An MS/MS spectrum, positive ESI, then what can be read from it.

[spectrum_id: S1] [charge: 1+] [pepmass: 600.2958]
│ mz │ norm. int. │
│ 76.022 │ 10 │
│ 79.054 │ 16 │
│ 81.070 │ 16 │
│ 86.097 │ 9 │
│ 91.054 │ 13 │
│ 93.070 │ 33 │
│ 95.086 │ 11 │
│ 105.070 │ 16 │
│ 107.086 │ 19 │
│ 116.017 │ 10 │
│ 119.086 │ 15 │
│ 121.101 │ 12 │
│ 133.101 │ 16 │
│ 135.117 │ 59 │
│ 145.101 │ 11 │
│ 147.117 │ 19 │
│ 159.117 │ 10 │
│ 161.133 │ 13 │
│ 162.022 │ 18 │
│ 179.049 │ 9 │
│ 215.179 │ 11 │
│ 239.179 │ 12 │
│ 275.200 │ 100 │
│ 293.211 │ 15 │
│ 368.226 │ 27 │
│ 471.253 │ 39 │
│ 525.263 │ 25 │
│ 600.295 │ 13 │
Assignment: Best ion formula, uncertain: C28H46N3O9S+. This ion alone may not settle the call. Confidence 0.72. RT = 569 s.
Annotated peaks: 600.295: C28H46N3O9S+ precursor; 525.263: C26H41N2O7S+; 471.253: C23H39N2O6S+; 368.226: C20H34NO3S+; 293.211: C18H29O3+; 275.200: C18H27O2+; 239.179: C18H23+; 215.179: C16H23+; 162.022: C5H8NO3S+; 161.133: C12H17+; 159.117: C12H15+; 147.117: C11H15+; 145.101: C11H13+; 135.117: C10H15+; 133.101: C10H13+; 121.101: C9H13+; 119.086: C9H11+; 116.017: C4H6NOS+; 107.086: C8H11+; 105.070: C8H9+; 95.086: C7H11+; 93.070: C7H9+; 91.054: C7H7+; 86.097: C5H12N+; 81.070: C6H9+; 79.054: C6H7+; 76.022: C2H6NS+

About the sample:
Organism: Solanum lycopersicum
Instrument: Q Exactive
Preparation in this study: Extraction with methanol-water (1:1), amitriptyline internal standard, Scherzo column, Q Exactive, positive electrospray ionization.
Sample: method: Scherzo column, positive ESI, Q Exactive; extract: methanol-water (1:1); material: Endocarp
Dataset: Tomato Endophyte Positive Mode
